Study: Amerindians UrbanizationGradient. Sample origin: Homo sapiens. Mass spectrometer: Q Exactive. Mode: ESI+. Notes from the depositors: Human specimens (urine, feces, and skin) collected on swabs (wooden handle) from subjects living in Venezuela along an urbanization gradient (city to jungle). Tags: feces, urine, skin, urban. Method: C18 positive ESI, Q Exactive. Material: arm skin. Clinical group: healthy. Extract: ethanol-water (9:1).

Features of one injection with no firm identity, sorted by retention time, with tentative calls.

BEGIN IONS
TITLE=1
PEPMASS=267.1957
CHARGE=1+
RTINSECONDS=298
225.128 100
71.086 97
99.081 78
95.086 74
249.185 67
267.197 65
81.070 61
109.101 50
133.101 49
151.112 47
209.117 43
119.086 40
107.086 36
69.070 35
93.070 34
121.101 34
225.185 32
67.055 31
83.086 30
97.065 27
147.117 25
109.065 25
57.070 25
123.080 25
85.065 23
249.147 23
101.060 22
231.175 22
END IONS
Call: Likely formula C16H26O3 ([M+H]+, ion C16H27O3+). (p = 0.76).
Peaks: 267.197 C16H27O3+ (precursor); 249.185 C16H25O2+ loss of H2O; 231.175 C16H23O+ loss of 2 H2O; 225.185 C14H25O2+ loss of C2H2O; 209.117 C12H17O3+ loss of C4H10; 151.112 C10H15O+ loss of C6H12O2; 147.117 C11H15+ loss of C5H12O3; 119.086 C9H11+ loss of C7H16O3; 109.101 C8H13+ loss of C8H14O3; 109.065 C7H9O+ loss of C9H18O2; 107.086 C8H11+ loss of C8H16O3; 101.060 C5H9O2+ loss of C11H18O; 99.081 C6H11O+ loss of C10H16O2; 97.065 C6H9O+ loss of C10H18O2; 95.086 C7H11+ loss of C9H16O3; 93.070 C7H9+ loss of C9H18O3; 85.065 C5H9O+ loss of C11H18O2; 83.086 C6H11+ loss of C10H16O3; 81.070 C6H9+ loss of C10H18O3; 71.086 C5H11+ loss of C11H16O3; 69.070 C5H9+ loss of C11H18O3; 67.055 C5H7+; 57.070 C4H9+

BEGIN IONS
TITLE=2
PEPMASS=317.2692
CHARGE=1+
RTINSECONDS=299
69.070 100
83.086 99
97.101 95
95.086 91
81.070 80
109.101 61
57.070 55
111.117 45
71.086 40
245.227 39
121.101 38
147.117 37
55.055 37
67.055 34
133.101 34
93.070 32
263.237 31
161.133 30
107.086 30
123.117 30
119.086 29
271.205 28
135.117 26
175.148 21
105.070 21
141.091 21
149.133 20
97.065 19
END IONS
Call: [M+H]+ of C18H36O4; probably 9,10-Dihydroxystearic acid, CCCCCCCCC(O)C(O)CCCCCCCC(=O)O or a near isomer. (p = 0.83).
Peaks: 263.237 C18H31O+ loss of 3 H2O; 245.227 C18H29+ loss of H8O4; 161.133 C12H17+ loss of C6H20O4; 149.133 C11H17+ loss of C7H20O4; 147.117 C11H15+ loss of C7H22O4; 141.091 C8H13O2+ loss of C10H24O2; 135.117 C10H15+ loss of C8H22O4; 123.117 C9H15+ loss of C9H22O4; 119.086 C9H11+ loss of C9H26O4; 111.117 C8H15+; 109.101 C8H13+; 107.086 C8H11+; 105.070 C8H9+; 97.101 C7H13+; 97.065 C6H9O+; 95.086 C7H11+; 93.070 C7H9+; 83.086 C6H11+; 81.070 C6H9+; 71.086 C5H11+; 69.070 C5H9+; 67.055 C5H7+; 57.070 C4H9+; 55.055 C4H7+

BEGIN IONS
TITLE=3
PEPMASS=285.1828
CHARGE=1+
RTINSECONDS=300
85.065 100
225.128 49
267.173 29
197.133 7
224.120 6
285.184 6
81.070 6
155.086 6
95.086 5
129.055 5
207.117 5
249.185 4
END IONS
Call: Ion formula probably C19H25O2+. (p = 0.79).
Peaks: 285.184 C19H25O2+ (precursor); 267.173 C19H23O+ loss of H2O; 225.128 C16H17O+ loss of C3H8O; 207.117 C16H15+ loss of C3H10O2; 197.133 C15H17+ loss of C4H8O2; 155.086 C12H11+ loss of C7H14O2; 95.086 C7H11+ loss of C12H14O2; 85.065 C5H9O+; 81.070 C6H9+

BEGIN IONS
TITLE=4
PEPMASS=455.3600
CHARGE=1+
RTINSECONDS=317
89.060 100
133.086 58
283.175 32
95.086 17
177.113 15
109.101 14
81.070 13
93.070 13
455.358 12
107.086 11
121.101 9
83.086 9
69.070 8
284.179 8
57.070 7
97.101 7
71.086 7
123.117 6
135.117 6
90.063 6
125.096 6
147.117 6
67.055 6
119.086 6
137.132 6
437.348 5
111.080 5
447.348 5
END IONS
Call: Fragments with one fitting formula: 147.117 C11H15+, 137.132 C10H17+, 135.117 C10H15+, 123.117 C9H15+, 119.086 C9H11+, 109.101 C8H13+, 107.086 C8H11+, 97.101 C7H13+, 95.086 C7H11+, 93.070 C7H9+, 89.060 C4H9O2+, 83.086 C6H11+, 81.070 C6H9+, 71.086 C5H11+, 69.070 C5H9+, 67.055 C5H7+, 57.070 C4H9+. Often a marker: 89.060 (polyethylene glycol unit); isomers are possible.

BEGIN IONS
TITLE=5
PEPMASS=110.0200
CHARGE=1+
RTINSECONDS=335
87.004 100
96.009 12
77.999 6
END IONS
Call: Reads as magnesium adduct ion (MgC2H4N3O+). This scan alone may not settle the call. (p = 0.90)

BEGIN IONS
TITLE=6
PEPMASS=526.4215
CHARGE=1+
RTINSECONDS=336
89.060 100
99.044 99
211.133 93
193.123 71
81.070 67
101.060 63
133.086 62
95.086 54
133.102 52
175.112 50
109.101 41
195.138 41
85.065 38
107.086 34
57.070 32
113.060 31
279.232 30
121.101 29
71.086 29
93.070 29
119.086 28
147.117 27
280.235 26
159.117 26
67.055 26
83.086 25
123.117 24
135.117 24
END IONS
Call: Fragments with one fitting formula: 159.117 C12H15+, 147.117 C11H15+, 135.117 C10H15+, 123.117 C9H15+, 119.086 C9H11+, 109.101 C8H13+, 107.086 C8H11+, 101.060 C5H9O2+, 95.086 C7H11+, 93.070 C7H9+, 89.060 C4H9O2+, 85.065 C5H9O+, 83.086 C6H11+, 81.070 C6H9+, 71.086 C5H11+, 67.055 C5H7+, 57.070 C4H9+. Often a marker: 89.060 (polyethylene glycol unit); isomers are possible.

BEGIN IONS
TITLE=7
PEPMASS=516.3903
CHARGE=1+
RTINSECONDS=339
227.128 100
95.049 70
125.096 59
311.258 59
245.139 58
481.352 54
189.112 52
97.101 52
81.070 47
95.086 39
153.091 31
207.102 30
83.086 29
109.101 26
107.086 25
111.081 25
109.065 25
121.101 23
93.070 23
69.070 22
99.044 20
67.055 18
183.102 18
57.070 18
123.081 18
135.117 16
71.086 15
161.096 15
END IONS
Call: Ion formula probably C28H54NO7+.
Peaks: 481.352 C28H49O6+ loss of H2O + NH3; 311.258 C19H35O3+; 245.139 C12H21O5+; 227.128 C12H19O4+; 207.102 C12H15O3+; 189.112 C9H17O4+; 183.102 C10H15O3+; 161.096 C11H13O+; 153.091 C9H13O2+; 135.117 C10H15+; 111.081 C7H11O+; 109.101 C8H13+; 109.065 C7H9O+; 107.086 C8H11+; 99.044 C5H7O2+; 97.101 C7H13+; 95.086 C7H11+; 95.049 C6H7O+; 93.070 C7H9+; 83.086 C6H11+; 81.070 C6H9+; 71.086 C5H11+; 69.070 C5H9+; 67.055 C5H7+; 57.070 C4H9+

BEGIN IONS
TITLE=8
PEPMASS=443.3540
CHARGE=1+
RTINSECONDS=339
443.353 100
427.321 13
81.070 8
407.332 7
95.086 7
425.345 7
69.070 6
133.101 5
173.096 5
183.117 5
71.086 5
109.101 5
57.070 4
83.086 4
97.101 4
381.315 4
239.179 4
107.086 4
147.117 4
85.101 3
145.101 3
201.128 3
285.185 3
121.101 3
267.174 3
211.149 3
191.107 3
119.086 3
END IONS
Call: Ion formula C29H47O3+; adduct and structure open. Class: Steroids and steroid derivatives. This scan alone may not settle the call. (p = 0.97).
Peaks: 443.353 C29H47O3+ (precursor); 427.321 C28H43O3+ loss of CH4; 407.332 C29H43O+ loss of 2 H2O; 381.315 C27H41O+ loss of C2H6O2; 285.185 C19H25O2+ loss of C10H22O; 239.179 C18H23+; 211.149 C16H19+; 201.128 C14H17O+; 191.107 C12H15O2+; 183.117 C14H15+; 173.096 C12H13O+; 147.117 C11H15+; 145.101 C11H13+; 119.086 C9H11+; 109.101 C8H13+; 107.086 C8H11+; 97.101 C7H13+; 95.086 C7H11+; 85.101 C6H13+; 83.086 C6H11+; 81.070 C6H9+; 71.086 C5H11+; 69.070 C5H9+; 57.070 C4H9+

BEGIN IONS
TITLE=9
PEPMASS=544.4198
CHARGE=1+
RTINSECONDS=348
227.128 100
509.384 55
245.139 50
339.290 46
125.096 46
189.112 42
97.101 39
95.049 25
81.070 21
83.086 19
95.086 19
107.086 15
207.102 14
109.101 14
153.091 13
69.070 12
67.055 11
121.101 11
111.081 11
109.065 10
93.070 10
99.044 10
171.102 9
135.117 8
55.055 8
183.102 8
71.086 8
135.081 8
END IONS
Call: Ion formula probably C30H58NO7+.
Peaks: 509.384 C30H53O6+ loss of H2O + NH3; 339.290 C21H39O3+; 245.139 C12H21O5+; 227.128 C12H19O4+; 207.102 C12H15O3+; 189.112 C9H17O4+; 183.102 C10H15O3+; 171.102 C9H15O3+; 153.091 C9H13O2+; 135.117 C10H15+; 111.081 C7H11O+; 109.101 C8H13+; 109.065 C7H9O+; 107.086 C8H11+; 99.044 C5H7O2+; 97.101 C7H13+; 95.086 C7H11+; 95.049 C6H7O+; 93.070 C7H9+; 83.086 C6H11+; 81.070 C6H9+; 71.086 C5H11+; 69.070 C5H9+; 67.055 C5H7+; 55.055 C4H7+

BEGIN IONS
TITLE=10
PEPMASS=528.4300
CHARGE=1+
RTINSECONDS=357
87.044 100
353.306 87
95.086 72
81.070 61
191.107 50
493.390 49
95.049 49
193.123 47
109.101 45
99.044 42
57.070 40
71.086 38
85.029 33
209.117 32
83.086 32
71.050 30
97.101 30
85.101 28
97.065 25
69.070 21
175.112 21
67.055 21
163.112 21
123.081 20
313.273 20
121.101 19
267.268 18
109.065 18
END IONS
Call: Fragments with one fitting formula: 109.101 C8H13+, 109.065 C7H9O+, 99.044 C5H7O2+, 97.101 C7H13+, 95.086 C7H11+, 95.049 C6H7O+, 87.044 C4H7O2+, 85.101 C6H13+, 85.029 C4H5O2+, 83.086 C6H11+, 81.070 C6H9+, 71.086 C5H11+, 71.050 C4H7O+, 69.070 C5H9+, 67.055 C5H7+, 57.070 C4H9+.

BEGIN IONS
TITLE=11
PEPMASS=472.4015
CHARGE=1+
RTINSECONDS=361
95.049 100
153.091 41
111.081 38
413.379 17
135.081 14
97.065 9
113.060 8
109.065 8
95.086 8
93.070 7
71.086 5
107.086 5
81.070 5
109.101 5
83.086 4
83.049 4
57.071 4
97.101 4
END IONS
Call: Likely formula C27H50O5 ([M+NH4]+, ion C27H54NO5+). This scan alone may not settle the call. (p = 0.70).
Peaks: 153.091 C9H13O2+; 113.060 C6H9O2+; 111.081 C7H11O+; 109.101 C8H13+; 109.065 C7H9O+; 107.086 C8H11+; 97.101 C7H13+; 97.065 C6H9O+; 95.086 C7H11+; 95.049 C6H7O+; 93.070 C7H9+; 83.086 C6H11+; 83.049 C5H7O+; 81.070 C6H9+; 71.086 C5H11+; 57.071 C4H9+

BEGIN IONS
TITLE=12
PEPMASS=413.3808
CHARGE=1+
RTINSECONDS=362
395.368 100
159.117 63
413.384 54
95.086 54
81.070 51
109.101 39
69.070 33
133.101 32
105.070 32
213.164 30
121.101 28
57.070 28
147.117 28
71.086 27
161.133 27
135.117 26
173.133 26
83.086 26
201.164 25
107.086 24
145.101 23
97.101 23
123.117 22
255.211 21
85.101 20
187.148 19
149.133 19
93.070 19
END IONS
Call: Fragments with one fitting formula: 173.133 C13H17+, 161.133 C12H17+, 159.117 C12H15+, 149.133 C11H17+, 147.117 C11H15+, 145.101 C11H13+, 135.117 C10H15+, 123.117 C9H15+, 109.101 C8H13+, 107.086 C8H11+, 105.070 C8H9+, 97.101 C7H13+, 95.086 C7H11+, 93.070 C7H9+, 85.101 C6H13+, 83.086 C6H11+, 81.070 C6H9+, 71.086 C5H11+, 69.070 C5H9+, 57.070 C4H9+.

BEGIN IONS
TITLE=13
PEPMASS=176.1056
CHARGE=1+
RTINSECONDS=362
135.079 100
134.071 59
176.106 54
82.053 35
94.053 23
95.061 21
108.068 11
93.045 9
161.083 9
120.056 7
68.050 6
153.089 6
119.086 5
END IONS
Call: Fragments with one fitting formula: 119.086 C9H11+, 68.050 C4H6N+.

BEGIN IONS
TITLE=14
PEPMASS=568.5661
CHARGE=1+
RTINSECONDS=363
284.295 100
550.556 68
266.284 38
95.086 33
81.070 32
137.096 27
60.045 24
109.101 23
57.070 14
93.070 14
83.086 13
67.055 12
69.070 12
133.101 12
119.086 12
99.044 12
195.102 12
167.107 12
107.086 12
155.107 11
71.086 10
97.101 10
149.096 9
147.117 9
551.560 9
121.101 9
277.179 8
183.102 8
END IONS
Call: Tentatively the lipid Cer 36:0;O2 (C36H73NO3, [M+H]+). (p = 0.65).
Peaks: 550.556 C36H72NO2+ loss of H2O; 284.295 C18H38NO+; 266.284 C18H36N+; 167.107 C10H15O2+; 155.107 C9H15O2+; 149.096 C10H13O+; 147.117 C11H15+; 137.096 C9H13O+; 119.086 C9H11+; 109.101 C8H13+; 107.086 C8H11+; 99.044 C5H7O2+; 97.101 C7H13+; 95.086 C7H11+; 93.070 C7H9+; 83.086 C6H11+; 81.070 C6H9+; 71.086 C5H11+; 69.070 C5H9+; 67.055 C5H7+; 60.045 C2H6NO+; 57.070 C4H9+

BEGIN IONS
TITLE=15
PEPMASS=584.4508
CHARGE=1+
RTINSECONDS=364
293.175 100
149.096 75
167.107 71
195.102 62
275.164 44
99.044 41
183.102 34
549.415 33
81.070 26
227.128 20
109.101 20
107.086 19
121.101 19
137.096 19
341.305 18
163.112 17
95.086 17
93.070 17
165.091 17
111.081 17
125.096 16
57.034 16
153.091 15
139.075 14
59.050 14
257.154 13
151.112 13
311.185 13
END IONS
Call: Ion formula probably C33H62NO7+. (p = 0.58).
Peaks: 549.415 C33H57O6+ loss of H2O + NH3; 341.305 C21H41O3+; 311.185 C17H27O5+; 293.175 C17H25O4+; 275.164 C17H23O3+; 257.154 C17H21O2+; 227.128 C12H19O4+; 195.102 C11H15O3+; 183.102 C10H15O3+; 167.107 C10H15O2+; 165.091 C10H13O2+; 163.112 C11H15O+; 153.091 C9H13O2+; 151.112 C10H15O+; 149.096 C10H13O+; 139.075 C8H11O2+; 137.096 C9H13O+; 111.081 C7H11O+; 109.101 C8H13+; 107.086 C8H11+; 99.044 C5H7O2+; 95.086 C7H11+; 93.070 C7H9+; 81.070 C6H9+; 59.050 C3H7O+; 57.034 C3H5O+

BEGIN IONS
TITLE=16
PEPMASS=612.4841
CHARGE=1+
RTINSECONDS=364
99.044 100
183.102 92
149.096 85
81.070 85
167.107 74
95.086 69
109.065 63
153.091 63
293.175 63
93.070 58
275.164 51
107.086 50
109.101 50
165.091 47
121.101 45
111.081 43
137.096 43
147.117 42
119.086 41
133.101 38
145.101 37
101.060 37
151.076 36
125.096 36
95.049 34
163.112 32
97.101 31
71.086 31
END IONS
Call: Ion formula probably C35H66NO7+. (p = 0.56).
Peaks: 293.175 C17H25O4+; 275.164 C17H23O3+; 183.102 C10H15O3+; 167.107 C10H15O2+; 165.091 C10H13O2+; 163.112 C11H15O+; 153.091 C9H13O2+; 151.076 C9H11O2+; 149.096 C10H13O+; 147.117 C11H15+; 145.101 C11H13+; 137.096 C9H13O+; 119.086 C9H11+; 111.081 C7H11O+; 109.101 C8H13+; 109.065 C7H9O+; 107.086 C8H11+; 101.060 C5H9O2+; 99.044 C5H7O2+; 97.101 C7H13+; 95.086 C7H11+; 95.049 C6H7O+; 93.070 C7H9+; 81.070 C6H9+; 71.086 C5H11+

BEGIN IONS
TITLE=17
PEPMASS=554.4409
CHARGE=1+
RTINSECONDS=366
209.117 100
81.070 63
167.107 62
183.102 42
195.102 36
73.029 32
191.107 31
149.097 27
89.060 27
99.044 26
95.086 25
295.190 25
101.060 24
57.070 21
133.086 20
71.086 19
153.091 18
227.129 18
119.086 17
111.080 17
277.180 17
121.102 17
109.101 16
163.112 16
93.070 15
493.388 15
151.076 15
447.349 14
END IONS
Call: Ion formula probably C32H60NO6+. Another ion of the same compound would help confirm this. (p = 0.56).
Peaks: 493.388 C30H53O5+ loss of C2H7NO; 295.190 C17H27O4+; 277.180 C17H25O3+; 227.129 C12H19O4+; 209.117 C12H17O3+; 195.102 C11H15O3+; 191.107 C12H15O2+; 183.102 C10H15O3+; 167.107 C10H15O2+; 163.112 C11H15O+; 153.091 C9H13O2+; 151.076 C9H11O2+; 149.097 C10H13O+; 119.086 C9H11+; 111.080 C7H11O+; 109.101 C8H13+; 101.060 C5H9O2+; 99.044 C5H7O2+; 95.086 C7H11+; 93.070 C7H9+; 81.070 C6H9+; 73.029 C3H5O2+; 71.086 C5H11+; 57.070 C4H9+

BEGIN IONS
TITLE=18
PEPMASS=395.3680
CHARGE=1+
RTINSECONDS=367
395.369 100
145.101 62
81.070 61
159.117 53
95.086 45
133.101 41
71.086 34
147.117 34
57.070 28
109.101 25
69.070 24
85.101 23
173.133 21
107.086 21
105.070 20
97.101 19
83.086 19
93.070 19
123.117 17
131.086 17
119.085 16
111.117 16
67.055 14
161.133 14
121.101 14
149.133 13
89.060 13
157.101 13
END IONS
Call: Likely formula C29H50O2 ([M+H-2H2O]+, ion C29H47+). (p = 0.86).
Peaks: 395.369 C29H47+ (precursor); 173.133 C13H17+; 161.133 C12H17+; 159.117 C12H15+; 157.101 C12H13+; 149.133 C11H17+; 147.117 C11H15+; 145.101 C11H13+; 131.086 C10H11+; 123.117 C9H15+; 119.085 C9H11+; 111.117 C8H15+; 109.101 C8H13+; 107.086 C8H11+; 105.070 C8H9+; 97.101 C7H13+; 95.086 C7H11+; 93.070 C7H9+; 85.101 C6H13+; 83.086 C6H11+; 81.070 C6H9+; 71.086 C5H11+; 69.070 C5H9+; 67.055 C5H7+; 57.070 C4H9+

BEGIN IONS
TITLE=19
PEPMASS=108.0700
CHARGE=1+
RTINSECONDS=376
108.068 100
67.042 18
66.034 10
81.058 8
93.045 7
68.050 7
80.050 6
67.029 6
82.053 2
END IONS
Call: Fragments with one fitting formula: 93.045 C5H5N2+, 80.050 C5H6N+, 68.050 C4H6N+, 67.029 C3H3N2+, 66.034 C4H4N+.
